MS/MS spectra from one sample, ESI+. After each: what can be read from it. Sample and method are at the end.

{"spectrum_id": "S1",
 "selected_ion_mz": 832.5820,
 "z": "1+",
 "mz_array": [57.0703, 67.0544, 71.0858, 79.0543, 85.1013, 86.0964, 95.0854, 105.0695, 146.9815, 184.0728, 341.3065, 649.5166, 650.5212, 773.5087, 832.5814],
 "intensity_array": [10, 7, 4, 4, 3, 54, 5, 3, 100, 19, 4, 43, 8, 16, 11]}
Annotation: Likely formula C46H84NO8P ([M+Na]+, ion C46H84NNaO8P+). Estimated probability 0.84. RT 523 s.
Assigned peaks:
- 57.0703 C4H9+
- 67.0544 C5H7+
- 86.0964 C5H12N+
- 95.0854 C7H11+
- 146.9815 C2H5NaO4P+
- 773.5087 C43H75NaO8P+ loss of C3H9N
- 832.5814 C46H84NNaO8P+ precursor

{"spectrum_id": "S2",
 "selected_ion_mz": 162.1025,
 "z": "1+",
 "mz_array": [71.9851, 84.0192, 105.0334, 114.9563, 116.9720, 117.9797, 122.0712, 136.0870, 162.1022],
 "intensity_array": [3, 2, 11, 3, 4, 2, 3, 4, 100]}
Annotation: The ion is C9H12N3+. A better scan would help confirm this. RT 526 s.

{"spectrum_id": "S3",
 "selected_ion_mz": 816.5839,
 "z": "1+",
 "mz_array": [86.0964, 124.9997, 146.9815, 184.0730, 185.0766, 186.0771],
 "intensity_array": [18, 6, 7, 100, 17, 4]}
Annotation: Tentative composition C46H84NNaO7P+. Estimated probability 0.57. RT 527 s.
Assigned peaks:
- 86.0964 C5H12N+
- 146.9815 C2H5NaO4P+

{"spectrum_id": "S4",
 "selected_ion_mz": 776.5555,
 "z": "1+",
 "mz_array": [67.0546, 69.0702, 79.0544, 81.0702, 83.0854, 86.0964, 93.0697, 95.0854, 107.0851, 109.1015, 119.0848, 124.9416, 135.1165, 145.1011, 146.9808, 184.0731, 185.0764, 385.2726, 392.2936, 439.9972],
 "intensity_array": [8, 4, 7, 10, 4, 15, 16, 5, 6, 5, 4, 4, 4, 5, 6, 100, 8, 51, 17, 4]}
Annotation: Tentative composition C45H79NO7P+. Estimated probability 0.85. RT 530 s.
Assigned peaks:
- 67.0546 C5H7+
- 79.0544 C6H7+
- 81.0702 C6H9+
- 86.0964 C5H12N+
- 93.0697 C7H9+
- 95.0854 C7H11+
- 107.0851 C8H11+
- 109.1015 C8H13+
- 119.0848 C9H11+
- 135.1165 C10H15+
- 145.1011 C11H13+
- 184.0731 C5H15NO4P+

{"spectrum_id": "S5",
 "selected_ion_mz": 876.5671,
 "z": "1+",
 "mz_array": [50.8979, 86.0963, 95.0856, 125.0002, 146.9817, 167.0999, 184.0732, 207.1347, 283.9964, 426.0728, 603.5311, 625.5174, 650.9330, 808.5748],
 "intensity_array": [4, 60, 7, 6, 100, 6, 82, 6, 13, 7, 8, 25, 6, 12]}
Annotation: No annotation. RT 532 s.

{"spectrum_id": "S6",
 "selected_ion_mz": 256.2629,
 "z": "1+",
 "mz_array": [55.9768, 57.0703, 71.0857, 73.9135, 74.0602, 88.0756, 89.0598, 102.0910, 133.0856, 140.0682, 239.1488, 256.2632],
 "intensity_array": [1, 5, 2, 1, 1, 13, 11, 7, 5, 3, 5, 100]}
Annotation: [M+H]+ of C16H33NO; probably Palmitamide, CCCCCCCCCCCCCCCC(N)=O or a near isomer. Estimated probability 0.86. RT 542 s.
Assigned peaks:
- 57.0703 C4H9+
- 71.0857 C5H11+
- 74.0602 C3H8NO+
- 88.0756 C4H10NO+
- 102.0910 C5H12NO+
- 256.2632 C16H34NO+ precursor
Ranked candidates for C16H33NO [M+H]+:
- 0.86 Palmitamide, CCCCCCCCCCCCCCCC(N)=O
- 0.14 something else

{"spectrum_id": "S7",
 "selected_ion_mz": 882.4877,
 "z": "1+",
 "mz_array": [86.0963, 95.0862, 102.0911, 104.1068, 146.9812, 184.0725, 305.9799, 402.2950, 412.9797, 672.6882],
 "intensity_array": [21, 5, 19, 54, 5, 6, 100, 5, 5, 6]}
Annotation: Unknown. RT 542 s.

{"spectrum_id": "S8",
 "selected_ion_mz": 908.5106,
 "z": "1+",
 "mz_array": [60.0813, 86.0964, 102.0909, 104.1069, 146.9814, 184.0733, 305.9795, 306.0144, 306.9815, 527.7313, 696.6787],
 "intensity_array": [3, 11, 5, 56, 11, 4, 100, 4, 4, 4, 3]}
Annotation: Unknown. RT 548 s.

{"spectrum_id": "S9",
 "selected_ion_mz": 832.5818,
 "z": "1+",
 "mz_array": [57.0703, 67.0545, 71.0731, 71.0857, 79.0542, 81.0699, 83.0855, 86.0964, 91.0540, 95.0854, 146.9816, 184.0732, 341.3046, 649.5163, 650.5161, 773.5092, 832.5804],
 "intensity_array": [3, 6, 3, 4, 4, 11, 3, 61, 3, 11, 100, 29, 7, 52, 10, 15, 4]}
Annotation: Likely formula C46H84NO8P ([M+Na]+, ion C46H84NNaO8P+). Estimated probability 0.85. RT 553 s.
Assigned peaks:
- 67.0545 C5H7+
- 71.0857 C5H11+
- 81.0699 C6H9+
- 86.0964 C5H12N+
- 95.0854 C7H11+
- 146.9816 C2H5NaO4P+
- 341.3046 C21H41O3+
- 773.5092 C43H75NaO8P+ loss of C3H9N
- 832.5804 C46H84NNaO8P+ precursor

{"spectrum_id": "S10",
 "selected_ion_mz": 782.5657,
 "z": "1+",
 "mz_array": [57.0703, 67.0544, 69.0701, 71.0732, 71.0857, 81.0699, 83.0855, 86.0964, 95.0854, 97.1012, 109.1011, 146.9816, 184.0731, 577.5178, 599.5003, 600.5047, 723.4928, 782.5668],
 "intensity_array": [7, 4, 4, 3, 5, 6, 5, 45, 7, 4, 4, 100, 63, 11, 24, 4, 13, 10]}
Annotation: Likely formula C42H82NO8P ([M+Na]+, ion C42H82NNaO8P+). Estimated probability 0.73. RT 554 s.
Assigned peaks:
- 57.0703 C4H9+
- 69.0701 C5H9+
- 71.0857 C5H11+
- 81.0699 C6H9+
- 83.0855 C6H11+
- 86.0964 C5H12N+
- 95.0854 C7H11+
- 109.1011 C8H13+
- 146.9816 C2H5NaO4P+
- 723.4928 C39H73NaO8P+ loss of C3H9N
- 782.5668 C42H82NNaO8P+ precursor

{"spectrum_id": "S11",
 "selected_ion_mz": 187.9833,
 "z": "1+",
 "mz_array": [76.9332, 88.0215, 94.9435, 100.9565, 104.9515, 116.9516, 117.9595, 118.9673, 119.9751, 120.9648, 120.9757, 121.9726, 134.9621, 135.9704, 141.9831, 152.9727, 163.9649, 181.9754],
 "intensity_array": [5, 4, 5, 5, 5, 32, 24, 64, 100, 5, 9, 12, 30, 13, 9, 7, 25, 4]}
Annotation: Reads as inorganic or metal-containing ion. Estimated probability 0.80. RT 556 s.

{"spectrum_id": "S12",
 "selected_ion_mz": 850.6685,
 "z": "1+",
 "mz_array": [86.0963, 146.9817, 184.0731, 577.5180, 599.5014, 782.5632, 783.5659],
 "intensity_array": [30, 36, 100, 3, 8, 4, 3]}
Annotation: Probably PC O-42:5, C50H92NO7P, as [M+H]+. Estimated probability 0.85. RT 557 s.
Assigned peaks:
- 86.0963 C5H12N+
- 184.0731 C5H15NO4P+
- 599.5014 C39H67O4+

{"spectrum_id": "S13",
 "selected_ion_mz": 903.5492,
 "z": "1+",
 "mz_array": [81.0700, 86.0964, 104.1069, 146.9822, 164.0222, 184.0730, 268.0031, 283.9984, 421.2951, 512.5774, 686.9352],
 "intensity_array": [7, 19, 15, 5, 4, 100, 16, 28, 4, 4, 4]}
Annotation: Not annotated. RT 559 s.

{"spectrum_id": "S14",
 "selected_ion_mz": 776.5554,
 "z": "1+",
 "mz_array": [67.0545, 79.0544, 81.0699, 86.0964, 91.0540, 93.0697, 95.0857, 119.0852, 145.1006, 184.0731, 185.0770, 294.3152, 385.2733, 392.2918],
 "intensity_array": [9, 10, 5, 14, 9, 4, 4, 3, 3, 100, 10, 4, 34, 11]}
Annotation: Tentative composition C45H79NO7P+. Estimated probability 0.85. RT 561 s.
Assigned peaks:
- 67.0545 C5H7+
- 79.0544 C6H7+
- 81.0699 C6H9+
- 86.0964 C5H12N+
- 91.0540 C7H7+
- 93.0697 C7H9+
- 184.0731 C5H15NO4P+
- 392.2918 C20H43NO4P+

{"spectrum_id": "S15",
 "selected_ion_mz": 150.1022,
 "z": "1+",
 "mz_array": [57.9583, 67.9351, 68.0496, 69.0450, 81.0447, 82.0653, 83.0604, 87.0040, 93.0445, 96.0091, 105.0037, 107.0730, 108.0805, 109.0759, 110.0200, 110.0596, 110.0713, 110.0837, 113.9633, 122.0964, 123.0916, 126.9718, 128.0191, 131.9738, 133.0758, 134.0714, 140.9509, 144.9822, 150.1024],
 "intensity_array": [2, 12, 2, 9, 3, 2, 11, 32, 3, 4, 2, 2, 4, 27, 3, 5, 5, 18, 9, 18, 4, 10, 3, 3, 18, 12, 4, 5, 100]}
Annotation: The ion is C8H12N3+. Estimated probability 1.00. RT 561 s.
Assigned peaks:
- 68.0496 C4H6N+ loss of C4H6N2
- 69.0450 C3H5N2+ loss of C5H7N
- 81.0447 C4H5N2+ loss of C4H7N
- 82.0653 C5H8N+ loss of C3H4N2
- 83.0604 C4H7N2+ loss of C4H5N
- 93.0445 C5H5N2+ loss of C3H7N
- 108.0805 C7H10N+ loss of CH2N2
- 109.0759 C6H9N2+ loss of C2H3N
- 110.0713 C5H8N3+ loss of C3H4
- 123.0916 C7H11N2+ loss of HCN
- 133.0758 C8H9N2+ loss of NH3
- 134.0714 C7H8N3+ loss of CH4
- 150.1024 C8H12N3+ precursor

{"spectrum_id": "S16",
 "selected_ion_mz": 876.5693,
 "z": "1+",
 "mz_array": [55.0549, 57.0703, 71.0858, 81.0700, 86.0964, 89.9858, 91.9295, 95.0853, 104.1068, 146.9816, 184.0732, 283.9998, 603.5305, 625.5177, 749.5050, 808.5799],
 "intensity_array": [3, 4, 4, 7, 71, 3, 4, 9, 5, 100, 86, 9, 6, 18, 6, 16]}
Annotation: No confident match or formula. RT 562 s.

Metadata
Species: Homo sapiens
Acquired on: Q Exactive
Material: serum (NIST SRM 1950)
Extract: 80% ethanol
Dose: dilution factor 0.125
Method: C18 Polar column, Q Exactive, LC-MS/MS
Data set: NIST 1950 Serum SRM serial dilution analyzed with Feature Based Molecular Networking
